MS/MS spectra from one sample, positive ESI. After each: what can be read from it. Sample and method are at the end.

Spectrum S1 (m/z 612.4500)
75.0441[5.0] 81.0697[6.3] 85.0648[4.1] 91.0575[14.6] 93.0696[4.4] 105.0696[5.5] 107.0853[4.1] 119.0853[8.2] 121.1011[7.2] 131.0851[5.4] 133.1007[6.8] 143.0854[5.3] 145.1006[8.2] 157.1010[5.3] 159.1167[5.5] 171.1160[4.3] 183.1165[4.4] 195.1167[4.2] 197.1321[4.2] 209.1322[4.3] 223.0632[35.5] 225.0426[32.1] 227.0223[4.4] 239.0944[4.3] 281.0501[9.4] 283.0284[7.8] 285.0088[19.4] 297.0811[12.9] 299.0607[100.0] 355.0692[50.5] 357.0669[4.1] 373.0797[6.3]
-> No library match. No confident formula. Low-mass fragments fit 157.1010 C12H13+, 143.0854 C11H11+, 131.0851 C10H11+, 119.0853 C9H11+, 105.0696 C8H9+, 81.0697 C6H9+. RT 741 s.

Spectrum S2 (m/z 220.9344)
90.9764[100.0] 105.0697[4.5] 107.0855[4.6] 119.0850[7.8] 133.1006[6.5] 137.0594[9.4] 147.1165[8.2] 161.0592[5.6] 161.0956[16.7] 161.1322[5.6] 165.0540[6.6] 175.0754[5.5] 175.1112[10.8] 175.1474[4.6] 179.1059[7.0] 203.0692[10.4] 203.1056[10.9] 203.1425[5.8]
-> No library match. No confident formula. RT 891 s.

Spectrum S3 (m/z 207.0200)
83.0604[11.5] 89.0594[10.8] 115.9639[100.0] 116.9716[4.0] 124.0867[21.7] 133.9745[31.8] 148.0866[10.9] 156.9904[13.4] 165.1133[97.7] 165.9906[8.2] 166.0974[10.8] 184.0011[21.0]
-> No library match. No confident formula. RT 740 s.

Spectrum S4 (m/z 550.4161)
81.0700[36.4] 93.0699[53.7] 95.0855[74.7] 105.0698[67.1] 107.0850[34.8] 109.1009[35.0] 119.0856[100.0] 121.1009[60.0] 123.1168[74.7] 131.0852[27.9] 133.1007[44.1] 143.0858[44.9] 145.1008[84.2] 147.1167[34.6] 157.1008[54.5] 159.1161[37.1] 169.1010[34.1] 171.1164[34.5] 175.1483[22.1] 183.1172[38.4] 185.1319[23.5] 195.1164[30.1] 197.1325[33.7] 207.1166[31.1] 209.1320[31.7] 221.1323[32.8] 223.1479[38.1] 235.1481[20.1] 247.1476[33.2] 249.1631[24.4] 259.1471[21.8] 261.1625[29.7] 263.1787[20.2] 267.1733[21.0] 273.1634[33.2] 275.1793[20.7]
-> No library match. No confident formula. Low-mass fragments fit 171.1164 C13H15+, 169.1010 C13H13+, 157.1008 C12H13+, 147.1167 C11H15+, 131.0852 C10H11+, 123.1168 C9H15+, 119.0856 C9H11+, 109.1009 C8H13+, 107.0850 C8H11+, 105.0698 C8H9+, 95.0855 C7H11+, 93.0699 C7H9+, 81.0700 C6H9+. RT 745 s.

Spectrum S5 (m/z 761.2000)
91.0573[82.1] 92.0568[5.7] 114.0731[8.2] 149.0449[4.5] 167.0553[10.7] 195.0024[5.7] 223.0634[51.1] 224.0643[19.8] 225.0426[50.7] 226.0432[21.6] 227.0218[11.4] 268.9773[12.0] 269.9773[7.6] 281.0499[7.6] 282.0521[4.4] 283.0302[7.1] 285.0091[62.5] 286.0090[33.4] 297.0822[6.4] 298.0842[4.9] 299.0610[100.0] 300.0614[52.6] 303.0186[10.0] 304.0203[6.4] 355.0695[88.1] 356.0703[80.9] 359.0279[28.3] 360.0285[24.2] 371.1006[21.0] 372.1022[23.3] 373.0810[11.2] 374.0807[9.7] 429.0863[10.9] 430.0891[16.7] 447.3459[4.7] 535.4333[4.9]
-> Reads as siloxane background ion. Estimated probability 0.95. RT 757 s.

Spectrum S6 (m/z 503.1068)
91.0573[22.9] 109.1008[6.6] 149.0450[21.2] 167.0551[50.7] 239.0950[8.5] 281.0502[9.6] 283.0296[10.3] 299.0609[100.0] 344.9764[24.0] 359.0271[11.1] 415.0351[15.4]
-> Reads as siloxane background ion. Estimated probability 0.95. RT 720 s.

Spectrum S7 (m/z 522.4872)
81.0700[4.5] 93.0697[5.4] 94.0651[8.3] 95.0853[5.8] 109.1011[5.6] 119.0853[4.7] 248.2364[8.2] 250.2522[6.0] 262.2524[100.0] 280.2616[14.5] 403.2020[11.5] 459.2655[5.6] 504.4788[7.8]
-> Tentatively the lipid Cer 33:2;O2 (C33H63NO3, [M+H]+). Estimated probability 0.66. RT 721 s.
Assigned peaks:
- 81.0700 = C6H9+
- 93.0697 = C7H9+
- 94.0651 = C6H8N+
- 95.0853 = C7H11+
- 109.1011 = C8H13+
- 119.0853 = C9H11+
- 248.2364 = C17H30N+
- 250.2522 = C17H32N+
- 262.2524 = C18H32N+

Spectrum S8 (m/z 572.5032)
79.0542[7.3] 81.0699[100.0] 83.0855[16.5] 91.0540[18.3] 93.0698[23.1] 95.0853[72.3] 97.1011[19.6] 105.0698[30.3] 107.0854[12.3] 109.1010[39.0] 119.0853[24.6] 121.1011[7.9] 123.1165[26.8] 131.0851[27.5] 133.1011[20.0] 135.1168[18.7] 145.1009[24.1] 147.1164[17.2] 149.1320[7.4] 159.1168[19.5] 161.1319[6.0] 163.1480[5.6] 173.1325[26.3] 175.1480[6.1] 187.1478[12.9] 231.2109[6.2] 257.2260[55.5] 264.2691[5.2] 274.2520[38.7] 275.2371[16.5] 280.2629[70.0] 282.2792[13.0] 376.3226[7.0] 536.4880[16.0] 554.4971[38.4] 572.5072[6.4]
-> Best ion formula, uncertain: C37H66NO3+. Estimated probability 0.78. RT 726 s.
Assigned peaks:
- 79.0542 = C6H7+
- 81.0699 = C6H9+
- 83.0855 = C6H11+
- 91.0540 = C7H7+
- 93.0698 = C7H9+
- 95.0853 = C7H11+
- 97.1011 = C7H13+
- 105.0698 = C8H9+
- 107.0854 = C8H11+
- 109.1010 = C8H13+
- 119.0853 = C9H11+
- 123.1165 = C9H15+
- 131.0851 = C10H11+
- 135.1168 = C10H15+
- 147.1164 = C11H15+
- 149.1320 = C11H17+
- 161.1319 = C12H17+
- 163.1480 = C12H19+
- 173.1325 = C13H17+
- 175.1480 = C13H19+
- 187.1478 = C14H19+
- 231.2109 = C17H27+
- 257.2260 = C19H29+
- 274.2520 = C19H32N+
- 275.2371 = C19H31O+
- 280.2629 = C18H34NO+
- 282.2792 = C18H36NO+
- 572.5072 = C37H66NO3+ (precursor)
